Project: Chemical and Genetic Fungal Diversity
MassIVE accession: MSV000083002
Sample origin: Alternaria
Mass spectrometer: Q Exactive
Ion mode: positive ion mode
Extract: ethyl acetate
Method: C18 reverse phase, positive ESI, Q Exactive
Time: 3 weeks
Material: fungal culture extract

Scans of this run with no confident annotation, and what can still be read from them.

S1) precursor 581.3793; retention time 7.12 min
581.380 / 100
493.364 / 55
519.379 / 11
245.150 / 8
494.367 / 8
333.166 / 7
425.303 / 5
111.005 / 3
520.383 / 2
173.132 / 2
Best ion formula, uncertain: C34H54NaO6+. Estimated probability 0.57.
Assigned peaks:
- 581.380 precursor
- 519.379 C33H52NaO3+ (CH2O3 lost)
- 493.364 C31H50NaO3+ (C3H4O3 lost)
- 333.166 C17H26NaO5+
- 245.150 C14H22NaO2+
- 111.005 C3H4NaO3+

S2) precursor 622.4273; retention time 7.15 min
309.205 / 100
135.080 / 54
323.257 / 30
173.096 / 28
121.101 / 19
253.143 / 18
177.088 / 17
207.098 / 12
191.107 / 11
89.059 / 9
Likely formula C35H56O8 ([M+NH4]+, ion C35H60NO8+). Estimated probability 0.78.
Assigned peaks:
- 323.257 C20H35O3+
- 309.205 C18H29O4+
- 253.143 C14H21O4+
- 191.107 C12H15O2+
- 173.096 C12H13O+
- 135.080 C9H11O+
- 121.101 C9H13+

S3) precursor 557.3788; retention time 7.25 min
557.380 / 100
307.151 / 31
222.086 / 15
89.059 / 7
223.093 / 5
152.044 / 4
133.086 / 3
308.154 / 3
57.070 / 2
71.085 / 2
Formula candidates: C32H54NaO6+, score 0.10. Small ions: 133.086 C6H13O3+, 89.059 C4H9O2+, 71.085 C5H11+, 57.070 C4H9+.

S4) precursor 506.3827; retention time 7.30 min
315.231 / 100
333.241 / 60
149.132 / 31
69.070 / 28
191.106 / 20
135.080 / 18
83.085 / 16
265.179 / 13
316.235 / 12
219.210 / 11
Likely formula C30H48O5 ([M+NH4]+, ion C30H52NO5+). Estimated probability 0.84.
Assigned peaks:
- 333.241 C21H33O3+
- 315.231 C21H31O2+
- 265.179 C16H25O3+
- 219.210 C16H27+
- 191.106 C12H15O2+
- 149.132 C11H17+
- 135.080 C9H11O+
- 83.085 C6H11+
- 69.070 C5H9+

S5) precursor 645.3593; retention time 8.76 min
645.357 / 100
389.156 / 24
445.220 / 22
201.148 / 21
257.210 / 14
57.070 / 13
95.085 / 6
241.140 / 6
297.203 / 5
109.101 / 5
Likely formula C34H54O10 ([M+Na]+, ion C34H54NaO10+). Estimated probability 0.81.
Assigned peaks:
- 645.357 precursor
- 389.156 C19H26NaO7+
- 297.203 C15H30NaO4+
- 257.210 C15H29O3+
- 241.140 C11H22NaO4+
- 201.148 C11H21O3+
- 109.101 C8H13+
- 95.085 C7H11+
- 57.070 C4H9+

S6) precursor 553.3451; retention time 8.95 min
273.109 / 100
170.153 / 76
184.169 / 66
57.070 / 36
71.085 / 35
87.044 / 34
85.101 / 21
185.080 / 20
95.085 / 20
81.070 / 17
Small ions: 170.153 C10H20NO+, 95.085 C7H11+, 87.044 C4H7O2+, 85.101 C6H13+, 81.070 C6H9+, 71.085 C5H11+, 57.070 C4H9+.

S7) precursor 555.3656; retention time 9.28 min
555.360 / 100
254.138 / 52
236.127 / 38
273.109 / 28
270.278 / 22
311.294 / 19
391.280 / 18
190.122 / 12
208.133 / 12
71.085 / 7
Small ions: 71.085 C5H11+.

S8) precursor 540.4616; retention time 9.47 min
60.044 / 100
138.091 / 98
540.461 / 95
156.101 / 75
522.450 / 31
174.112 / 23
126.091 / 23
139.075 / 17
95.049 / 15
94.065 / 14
Best ion formula, uncertain: C32H62NO5+. A better scan would help confirm this. Estimated probability 0.82.
Assigned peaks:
- 540.461 precursor
- 522.450 C32H60NO4+ (H2O lost)
- 174.112 C8H16NO3+
- 156.101 C8H14NO2+
- 139.075 C8H11O2+
- 138.091 C8H12NO+
- 126.091 C7H12NO+
- 95.049 C6H7O+
- 94.065 C6H8N+
- 60.044 C2H6NO+

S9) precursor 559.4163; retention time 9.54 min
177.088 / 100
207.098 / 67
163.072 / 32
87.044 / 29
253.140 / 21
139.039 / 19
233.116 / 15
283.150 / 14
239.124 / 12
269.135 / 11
Formula candidates: C29H60NaO8+, score 0.12. Small ions: 139.039 C7H7O3+, 87.044 C4H7O2+.

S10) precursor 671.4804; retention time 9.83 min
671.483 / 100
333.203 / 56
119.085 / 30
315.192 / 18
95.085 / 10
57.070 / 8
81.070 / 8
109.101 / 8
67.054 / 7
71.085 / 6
Best ion formula, uncertain: C39H68NaO7+.
Assigned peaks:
- 671.483 precursor
- 333.203 C18H30NaO4+
- 315.192 C18H28NaO3+
- 119.085 C9H11+
- 109.101 C8H13+
- 95.085 C7H11+
- 81.070 C6H9+
- 71.085 C5H11+
- 67.054 C5H7+
- 57.070 C4H9+

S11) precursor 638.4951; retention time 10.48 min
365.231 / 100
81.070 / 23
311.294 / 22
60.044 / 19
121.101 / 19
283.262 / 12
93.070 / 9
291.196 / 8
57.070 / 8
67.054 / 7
Formula candidates: C37H68NO7+, score 0.18. Small ions: 121.101 C9H13+, 93.070 C7H9+, 81.070 C6H9+, 67.054 C5H7+, 60.044 C2H6NO+, 57.070 C4H9+.

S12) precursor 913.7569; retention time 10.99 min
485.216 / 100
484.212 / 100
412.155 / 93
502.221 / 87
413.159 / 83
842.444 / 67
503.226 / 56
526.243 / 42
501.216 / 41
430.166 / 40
Unassigned.

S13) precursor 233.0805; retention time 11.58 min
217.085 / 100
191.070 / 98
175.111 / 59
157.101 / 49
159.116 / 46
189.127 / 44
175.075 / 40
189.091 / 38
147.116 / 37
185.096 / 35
Best ion formula, uncertain: C13H13O4+. Estimated probability 0.82.
Assigned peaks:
- 191.070 C11H11O3+ (C2H2O lost)
- 189.091 C12H13O2+ (CO2 lost)
- 175.075 C11H11O2+ (C2H2O2 lost)
